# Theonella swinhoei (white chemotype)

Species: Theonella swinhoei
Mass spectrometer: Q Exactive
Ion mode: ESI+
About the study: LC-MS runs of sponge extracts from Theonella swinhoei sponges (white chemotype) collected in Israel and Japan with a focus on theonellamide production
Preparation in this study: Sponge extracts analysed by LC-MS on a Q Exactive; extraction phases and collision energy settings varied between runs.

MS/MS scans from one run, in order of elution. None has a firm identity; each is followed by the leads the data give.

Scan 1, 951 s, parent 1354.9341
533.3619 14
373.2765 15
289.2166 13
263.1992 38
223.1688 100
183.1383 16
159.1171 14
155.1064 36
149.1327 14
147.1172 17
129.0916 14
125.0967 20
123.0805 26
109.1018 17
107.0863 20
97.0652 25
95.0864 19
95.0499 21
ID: Low-mass fragments fit 159.1171 C12H15+, 149.1327 C11H17+, 147.1172 C11H15+, 129.0916 C7H13O2+, 125.0967 C8H13O+, 109.1018 C8H13+, 107.0863 C8H11+, 97.0652 C6H9O+, 95.0864 C7H11+, 95.0499 C6H7O+. No formula scored well. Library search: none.

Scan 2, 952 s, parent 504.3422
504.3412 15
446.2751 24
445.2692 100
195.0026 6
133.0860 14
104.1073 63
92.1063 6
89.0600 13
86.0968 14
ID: Low-mass fragments fit 104.1073 C5H14NO+, 89.0600 C4H9O2+, 86.0968 C5H12N+. No formula scored well. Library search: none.

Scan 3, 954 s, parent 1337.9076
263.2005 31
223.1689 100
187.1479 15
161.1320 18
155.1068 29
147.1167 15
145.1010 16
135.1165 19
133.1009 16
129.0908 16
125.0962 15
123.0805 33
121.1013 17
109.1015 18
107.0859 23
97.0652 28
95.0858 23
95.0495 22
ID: Low-mass fragments fit 147.1167 C11H15+, 145.1010 C11H13+, 135.1165 C10H15+, 133.1009 C10H13+, 121.1013 C9H13+, 109.1015 C8H13+, 107.0859 C8H11+, 97.0652 C6H9O+, 95.0858 C7H11+, 95.0495 C6H7O+. No formula scored well. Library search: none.

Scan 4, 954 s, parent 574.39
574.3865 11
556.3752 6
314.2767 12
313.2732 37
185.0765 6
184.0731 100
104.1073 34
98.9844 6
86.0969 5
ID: Low-mass fragments fit 104.1073 C5H14NO+, 86.0969 C5H12N+. No formula scored well. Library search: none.

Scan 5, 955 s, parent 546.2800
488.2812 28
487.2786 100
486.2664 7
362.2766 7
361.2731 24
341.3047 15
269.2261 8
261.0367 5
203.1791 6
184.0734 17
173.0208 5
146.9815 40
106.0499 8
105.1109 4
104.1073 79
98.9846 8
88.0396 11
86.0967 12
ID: Low-mass fragments fit 106.0499 C3H8NO3+, 104.1073 C5H14NO+, 88.0396 C3H6NO2+, 86.0967 C5H12N+. No formula scored well. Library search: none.

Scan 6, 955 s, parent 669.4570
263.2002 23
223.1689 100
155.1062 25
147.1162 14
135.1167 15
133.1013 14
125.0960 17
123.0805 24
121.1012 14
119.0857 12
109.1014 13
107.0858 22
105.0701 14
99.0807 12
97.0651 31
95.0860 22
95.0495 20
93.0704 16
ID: Low-mass fragments fit 135.1167 C10H15+, 133.1013 C10H13+, 123.0805 C8H11O+, 121.1012 C9H13+, 119.0857 C9H11+, 109.1014 C8H13+, 107.0858 C8H11+, 105.0701 C8H9+, 99.0807 C6H11O+, 97.0651 C6H9O+, 95.0860 C7H11+, 95.0495 C6H7O+, 93.0704 C7H9+. No formula scored well. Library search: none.

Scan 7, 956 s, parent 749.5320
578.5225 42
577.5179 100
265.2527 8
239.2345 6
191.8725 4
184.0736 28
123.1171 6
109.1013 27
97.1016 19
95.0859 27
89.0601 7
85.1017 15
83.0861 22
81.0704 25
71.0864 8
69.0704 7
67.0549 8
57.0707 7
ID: Low-mass fragments fit 123.1171 C9H15+, 109.1013 C8H13+, 97.1016 C7H13+, 95.0859 C7H11+, 89.0601 C4H9O2+, 85.1017 C6H13+, 83.0861 C6H11+, 81.0704 C6H9+, 71.0864 C5H11+, 69.0704 C5H9+, 67.0549 C5H7+, 57.0707 C4H9+. No formula scored well. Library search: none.

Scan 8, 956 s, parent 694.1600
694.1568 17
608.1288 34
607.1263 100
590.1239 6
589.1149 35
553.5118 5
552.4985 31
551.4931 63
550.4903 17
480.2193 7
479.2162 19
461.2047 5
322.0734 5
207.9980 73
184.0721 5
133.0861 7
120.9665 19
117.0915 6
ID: Low-mass fragments fit 133.0861 C6H13O3+, 117.0915 C6H13O2+. No formula scored well. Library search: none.

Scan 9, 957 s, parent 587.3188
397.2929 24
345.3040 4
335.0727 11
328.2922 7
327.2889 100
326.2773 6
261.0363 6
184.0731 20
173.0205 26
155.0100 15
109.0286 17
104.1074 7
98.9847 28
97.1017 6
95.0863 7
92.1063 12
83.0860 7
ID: Low-mass fragments fit 109.0286 C6H5O2+, 104.1074 C5H14NO+, 97.1017 C7H13+, 95.0863 C7H11+, 83.0860 C6H11+. No formula scored well. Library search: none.

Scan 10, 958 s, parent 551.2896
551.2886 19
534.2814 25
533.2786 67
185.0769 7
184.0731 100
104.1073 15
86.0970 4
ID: Low-mass fragments fit 104.1073 C5H14NO+. No formula scored well. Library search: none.

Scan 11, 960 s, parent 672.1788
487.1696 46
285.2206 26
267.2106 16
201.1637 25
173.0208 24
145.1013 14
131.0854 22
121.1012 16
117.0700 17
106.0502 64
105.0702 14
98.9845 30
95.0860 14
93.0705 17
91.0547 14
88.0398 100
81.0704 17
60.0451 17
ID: Low-mass fragments fit 145.1013 C11H13+, 131.0854 C10H11+, 121.1012 C9H13+, 117.0700 C9H9+, 106.0502 C3H8NO3+, 105.0702 C8H9+, 95.0860 C7H11+, 93.0705 C7H9+, 91.0547 C7H7+, 88.0398 C3H6NO2+, 81.0704 C6H9+, 60.0451 C2H6NO+. No formula scored well. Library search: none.

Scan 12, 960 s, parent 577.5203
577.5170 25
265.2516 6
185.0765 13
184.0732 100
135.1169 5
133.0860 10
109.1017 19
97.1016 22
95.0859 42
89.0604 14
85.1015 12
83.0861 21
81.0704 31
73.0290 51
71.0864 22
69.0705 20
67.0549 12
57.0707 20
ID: Low-mass fragments fit 135.1169 C10H15+, 109.1017 C8H13+, 97.1016 C7H13+, 95.0859 C7H11+, 89.0604 C4H9O2+, 85.1015 C6H13+, 83.0861 C6H11+, 81.0704 C6H9+, 73.0290 C3H5O2+, 71.0864 C5H11+, 69.0705 C5H9+, 67.0549 C5H7+, 57.0707 C4H9+. No formula scored well. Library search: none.

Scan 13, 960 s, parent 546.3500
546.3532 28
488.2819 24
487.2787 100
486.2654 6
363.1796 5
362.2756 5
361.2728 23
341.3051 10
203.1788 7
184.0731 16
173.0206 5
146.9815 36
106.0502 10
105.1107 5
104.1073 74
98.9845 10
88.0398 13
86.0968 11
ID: Low-mass fragments fit 106.0502 C3H8NO3+, 104.1073 C5H14NO+, 88.0398 C3H6NO2+, 86.0968 C5H12N+. No formula scored well. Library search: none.

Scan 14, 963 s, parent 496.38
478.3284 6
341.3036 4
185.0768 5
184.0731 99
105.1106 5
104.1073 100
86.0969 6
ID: Low-mass fragments fit 104.1073 C5H14NO+, 86.0969 C5H12N+. No formula scored well. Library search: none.

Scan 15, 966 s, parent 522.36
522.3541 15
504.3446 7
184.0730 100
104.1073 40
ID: Low-mass fragments fit 104.1073 C5H14NO+. No formula scored well. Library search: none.

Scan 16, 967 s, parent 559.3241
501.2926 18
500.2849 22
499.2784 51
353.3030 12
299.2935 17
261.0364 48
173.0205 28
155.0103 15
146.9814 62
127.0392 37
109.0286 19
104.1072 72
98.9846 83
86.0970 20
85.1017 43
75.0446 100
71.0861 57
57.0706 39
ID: Low-mass fragments fit 127.0392 C6H7O3+, 109.0286 C6H5O2+, 104.1072 C5H14NO+, 86.0970 C5H12N+, 85.1017 C6H13+, 75.0446 C3H7O2+, 71.0861 C5H11+, 57.0706 C4H9+. No formula scored well. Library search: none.

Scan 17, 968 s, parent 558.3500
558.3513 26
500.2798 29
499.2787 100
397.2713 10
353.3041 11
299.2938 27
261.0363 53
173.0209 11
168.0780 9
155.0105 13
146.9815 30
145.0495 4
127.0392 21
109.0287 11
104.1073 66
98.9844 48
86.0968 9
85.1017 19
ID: Low-mass fragments fit 127.0392 C6H7O3+, 109.0287 C6H5O2+, 104.1073 C5H14NO+, 86.0968 C5H12N+, 85.1017 C6H13+. No formula scored well. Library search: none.

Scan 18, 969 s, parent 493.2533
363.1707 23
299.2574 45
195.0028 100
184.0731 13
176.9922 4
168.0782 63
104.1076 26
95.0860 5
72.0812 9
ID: Low-mass fragments fit 104.1076 C5H14NO+, 72.0812 C4H10N+. No formula scored well. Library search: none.

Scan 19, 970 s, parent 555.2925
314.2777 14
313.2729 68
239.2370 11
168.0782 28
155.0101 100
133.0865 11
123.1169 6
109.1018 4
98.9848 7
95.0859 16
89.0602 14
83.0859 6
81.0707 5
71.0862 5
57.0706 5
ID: Low-mass fragments fit 133.0865 C6H13O3+, 123.1169 C9H15+, 95.0859 C7H11+, 89.0602 C4H9O2+, 83.0859 C6H11+, 81.0707 C6H9+, 57.0706 C4H9+. No formula scored well. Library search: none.

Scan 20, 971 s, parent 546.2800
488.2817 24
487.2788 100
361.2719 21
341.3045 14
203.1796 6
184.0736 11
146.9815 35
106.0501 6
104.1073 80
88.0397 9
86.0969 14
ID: Low-mass fragments fit 106.0501 C3H8NO3+, 104.1073 C5H14NO+, 88.0397 C3H6NO2+, 86.0969 C5H12N+. No formula scored well. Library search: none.

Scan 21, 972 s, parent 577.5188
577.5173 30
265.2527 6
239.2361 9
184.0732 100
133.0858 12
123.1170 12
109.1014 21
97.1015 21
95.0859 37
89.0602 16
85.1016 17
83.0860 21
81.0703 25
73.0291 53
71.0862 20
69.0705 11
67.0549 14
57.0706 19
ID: Low-mass fragments fit 123.1170 C9H15+, 109.1014 C8H13+, 97.1015 C7H13+, 95.0859 C7H11+, 89.0602 C4H9O2+, 85.1016 C6H13+, 83.0860 C6H11+, 81.0703 C6H9+, 73.0291 C3H5O2+, 71.0862 C5H11+, 69.0705 C5H9+, 67.0549 C5H7+, 57.0706 C4H9+. No formula scored well. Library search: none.

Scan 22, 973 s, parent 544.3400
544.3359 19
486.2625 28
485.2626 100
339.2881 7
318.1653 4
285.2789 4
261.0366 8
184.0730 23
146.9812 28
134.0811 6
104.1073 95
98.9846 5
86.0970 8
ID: Low-mass fragments fit 134.0811 C5H12NO3+, 104.1073 C5H14NO+, 86.0970 C5H12N+. No formula scored well. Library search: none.

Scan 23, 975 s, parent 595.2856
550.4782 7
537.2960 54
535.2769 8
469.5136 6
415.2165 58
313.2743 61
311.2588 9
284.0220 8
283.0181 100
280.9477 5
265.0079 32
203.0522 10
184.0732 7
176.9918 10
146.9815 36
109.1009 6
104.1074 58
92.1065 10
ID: Low-mass fragments fit 109.1009 C8H13+, 104.1074 C5H14NO+. No formula scored well. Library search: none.

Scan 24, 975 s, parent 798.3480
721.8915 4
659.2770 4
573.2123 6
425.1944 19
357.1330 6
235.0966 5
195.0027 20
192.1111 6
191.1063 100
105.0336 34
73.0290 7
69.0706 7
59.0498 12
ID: Low-mass fragments fit 73.0290 C3H5O2+, 69.0706 C5H9+, 59.0498 C3H7O+. No formula scored well. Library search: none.

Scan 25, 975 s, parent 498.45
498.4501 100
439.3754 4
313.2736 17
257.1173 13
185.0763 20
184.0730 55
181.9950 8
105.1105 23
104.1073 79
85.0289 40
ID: Low-mass fragments fit 104.1073 C5H14NO+, 85.0289 C4H5O2+. No formula scored well. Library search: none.
